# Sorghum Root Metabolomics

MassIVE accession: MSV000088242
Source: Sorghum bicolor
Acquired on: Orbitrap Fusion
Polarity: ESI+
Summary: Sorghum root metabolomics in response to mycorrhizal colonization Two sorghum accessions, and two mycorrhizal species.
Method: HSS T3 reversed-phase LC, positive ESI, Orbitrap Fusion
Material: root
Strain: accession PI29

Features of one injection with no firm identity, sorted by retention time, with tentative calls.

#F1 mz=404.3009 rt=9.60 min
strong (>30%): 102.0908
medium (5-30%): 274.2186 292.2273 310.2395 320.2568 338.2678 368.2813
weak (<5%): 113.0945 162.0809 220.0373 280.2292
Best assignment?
Best ion formula, uncertain: C21H42NO6+.
Fragment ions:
102.0908 C5H12NO+
320.2568 C20H34NO2+ (CH8O4 lost)
338.2678 C20H36NO3+ (CH6O3 lost)

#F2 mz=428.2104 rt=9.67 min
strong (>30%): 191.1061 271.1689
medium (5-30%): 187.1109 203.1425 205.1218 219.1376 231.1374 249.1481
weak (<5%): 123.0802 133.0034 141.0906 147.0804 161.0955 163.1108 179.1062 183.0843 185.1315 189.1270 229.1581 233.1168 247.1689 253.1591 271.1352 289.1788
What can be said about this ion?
Ranked ion formulas (unconfirmed): C21H34NO6S+ (score 0.68, explains 92%). Assuming C21H34NO6S+: peaks explained: 271.1689 C18H23O2+, 249.1481 C15H21O3+, 231.1374 C15H19O2+, 219.1376 C14H19O2+, 205.1218 C13H17O2+, 203.1425 C14H19O+, 191.1061 C12H15O2+, 187.1109 C13H15O+, 123.0802 C8H11O+. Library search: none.

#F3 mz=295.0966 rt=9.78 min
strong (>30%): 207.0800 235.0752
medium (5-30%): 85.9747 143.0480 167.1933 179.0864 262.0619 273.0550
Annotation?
Likely formula C18H14O4 ([M+H]+, ion C18H15O4+).
Fragment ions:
143.0480 C10H7O+ (C8H8O3 lost)
207.0800 C15H11O+ (C3H4O3 lost)
235.0752 C16H11O2+ (C2H4O2 lost)
262.0619 C17H10O3+•
